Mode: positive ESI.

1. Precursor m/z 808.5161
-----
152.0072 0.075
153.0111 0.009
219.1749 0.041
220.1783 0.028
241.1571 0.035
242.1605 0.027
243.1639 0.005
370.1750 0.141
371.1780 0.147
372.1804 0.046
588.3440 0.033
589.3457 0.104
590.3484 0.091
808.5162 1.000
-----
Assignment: Tentative composition C48H69N3NaO6+. The selected precursor is its M+2 isotope peak. Confidence 0.59. Retention time: 14.3 min.

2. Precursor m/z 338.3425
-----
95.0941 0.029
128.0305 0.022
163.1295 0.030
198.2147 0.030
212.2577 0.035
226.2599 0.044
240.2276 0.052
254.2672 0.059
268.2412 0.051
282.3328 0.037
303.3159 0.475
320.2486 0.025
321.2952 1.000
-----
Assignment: The ion is C22H44NO+. This scan alone may not settle the call. Retention time: 14.3 min.

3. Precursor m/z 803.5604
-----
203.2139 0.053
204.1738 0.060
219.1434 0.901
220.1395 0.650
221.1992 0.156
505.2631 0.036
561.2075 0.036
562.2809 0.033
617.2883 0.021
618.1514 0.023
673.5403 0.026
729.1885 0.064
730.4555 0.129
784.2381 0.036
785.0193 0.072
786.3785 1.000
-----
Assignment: Tentative composition C48H73N4O6+. The selected precursor is its M+2 isotope peak. Retention time: 14.4 min.

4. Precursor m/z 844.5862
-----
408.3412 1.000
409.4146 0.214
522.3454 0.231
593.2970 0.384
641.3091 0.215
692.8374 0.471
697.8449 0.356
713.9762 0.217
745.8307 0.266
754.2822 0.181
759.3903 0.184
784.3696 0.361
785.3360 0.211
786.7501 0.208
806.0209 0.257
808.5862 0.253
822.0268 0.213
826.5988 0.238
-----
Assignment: Tentative composition C49H83NO8P+. This scan alone may not settle the call. Retention time: 14.4 min.

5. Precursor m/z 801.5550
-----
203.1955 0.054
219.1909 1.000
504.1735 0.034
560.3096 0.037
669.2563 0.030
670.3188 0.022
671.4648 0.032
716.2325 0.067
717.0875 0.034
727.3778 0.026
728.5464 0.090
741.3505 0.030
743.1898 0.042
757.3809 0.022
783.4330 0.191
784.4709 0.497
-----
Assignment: Tentative composition C48H73N4O6+. Another ion of the same compound would help confirm this. Much of the strong signal is not assigned to this ion. Retention time: 14.5 min.

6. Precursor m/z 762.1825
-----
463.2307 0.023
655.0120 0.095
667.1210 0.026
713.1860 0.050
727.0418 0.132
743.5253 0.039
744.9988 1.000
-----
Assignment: Reads as siloxane background ion. This scan alone may not settle the call. Confidence 0.93. Retention time: 14.7 min.

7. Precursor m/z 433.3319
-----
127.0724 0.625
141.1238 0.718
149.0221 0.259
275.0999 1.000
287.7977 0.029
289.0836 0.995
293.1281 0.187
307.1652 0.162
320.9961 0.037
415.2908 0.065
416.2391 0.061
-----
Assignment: Tentative composition C27H45O4+. This scan alone may not settle the call. Much of the strong signal is not assigned to this ion. Retention time: 14.8 min.

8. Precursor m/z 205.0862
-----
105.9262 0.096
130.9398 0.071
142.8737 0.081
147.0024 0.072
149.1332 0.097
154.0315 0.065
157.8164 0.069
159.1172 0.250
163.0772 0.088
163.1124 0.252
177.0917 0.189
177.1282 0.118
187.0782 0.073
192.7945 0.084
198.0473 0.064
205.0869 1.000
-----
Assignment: Tentative composition C12H13O3+. This scan alone may not settle the call. Retention time: 14.8 min.

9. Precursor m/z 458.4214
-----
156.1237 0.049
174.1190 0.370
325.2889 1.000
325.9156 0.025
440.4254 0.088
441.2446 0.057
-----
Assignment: Tentative composition C27H56NO4+. This scan alone may not settle the call. Retention time: 14.9 min.

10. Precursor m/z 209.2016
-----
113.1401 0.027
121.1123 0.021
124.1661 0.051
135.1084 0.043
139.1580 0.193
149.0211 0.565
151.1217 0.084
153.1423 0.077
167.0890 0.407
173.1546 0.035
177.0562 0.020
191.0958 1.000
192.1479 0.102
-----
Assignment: Reads as siloxane background ion. This scan alone may not settle the call. Confidence 0.93. Retention time: 14.9 min.

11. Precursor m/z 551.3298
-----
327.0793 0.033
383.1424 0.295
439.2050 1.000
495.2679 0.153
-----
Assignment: Tentatively bis(2,4-ditert-butylphenyl) phenyl phosphate, CC(C)(C)c1ccc(OP(=O)(Oc2ccccc2)Oc2ccc(C(C)(C)C)cc2C(C)(C)C)c(C(C)(C)C)c1 (C34H47O4P, [M+H]+). Confidence 0.55. Retention time: 15.0 min.
Assigned peaks: 383.1424: C22H24O4P+ | 439.2050: C26H32O4P+ | 495.2679: C30H40O4P+
Possible structures for C34H47O4P [M+H]+ (probability): bis(2,4-ditert-butylphenyl) phenyl phosphate, CC(C)(C)c1ccc(OP(=O)(Oc2ccccc2)Oc2ccc(C(C)(C)C)cc2C(C)(C)C)c(C(C)(C)C)c1 0.55 | none of these 0.45

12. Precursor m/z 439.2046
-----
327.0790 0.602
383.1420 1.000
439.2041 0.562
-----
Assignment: Likely formula C26H31O4P ([M+H]+, ion C26H32O4P+). Confidence 0.78. Retention time: 15.0 min.
Assigned peaks: 327.0790: C18H16O4P+ | 383.1420: C22H24O4P+ | 439.2041: C26H32O4P+ (precursor)
Possible structures for C26H31O4P [M+H]+ (probability): bis(4-tert-butylphenyl) phenyl phosphate, CC(C)(C)c1ccc(OP(=O)(Oc2ccccc2)Oc2ccc(C(C)(C)C)cc2)cc1 0.30 | bis(2-tert-butylphenyl) phenyl phosphate, CC(C)(C)c1ccccc1OP(=O)(Oc1ccccc1)Oc1ccccc1C(C)(C)C 0.12 | (2,4-ditert-butylphenyl) diphenyl phosphate, CC(C)(C)c1ccc(OP(=O)(Oc2ccccc2)Oc2ccccc2)c(C(C)(C)C)c1 0.03 | none of these 0.55

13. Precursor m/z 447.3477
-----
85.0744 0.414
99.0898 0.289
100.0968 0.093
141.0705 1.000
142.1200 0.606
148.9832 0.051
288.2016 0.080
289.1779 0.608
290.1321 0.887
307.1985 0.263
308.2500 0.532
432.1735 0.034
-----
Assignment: Tentative composition C28H47O4+. This scan alone may not settle the call. Much of the strong signal is not assigned to this ion. Retention time: 15.1 min.

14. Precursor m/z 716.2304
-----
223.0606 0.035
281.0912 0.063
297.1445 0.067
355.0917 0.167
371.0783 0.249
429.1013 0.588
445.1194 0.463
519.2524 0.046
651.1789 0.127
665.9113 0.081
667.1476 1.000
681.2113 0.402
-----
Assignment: Reads as siloxane background ion. This scan alone may not settle the call. Confidence 0.93. Retention time: 15.2 min.

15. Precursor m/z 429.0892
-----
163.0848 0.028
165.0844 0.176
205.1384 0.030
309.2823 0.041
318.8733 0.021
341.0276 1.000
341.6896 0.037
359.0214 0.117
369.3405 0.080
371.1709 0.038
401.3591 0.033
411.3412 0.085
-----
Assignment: Reads as siloxane background ion. This scan alone may not settle the call. Confidence 0.93. Retention time: 15.2 min.

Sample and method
Species: Homo sapiens
Instrument: LTQ Velos ETD
Method: lipidomics LC-MS/MS positive mode
Clinical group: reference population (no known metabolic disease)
Material: cerebrospinal fluid
Title: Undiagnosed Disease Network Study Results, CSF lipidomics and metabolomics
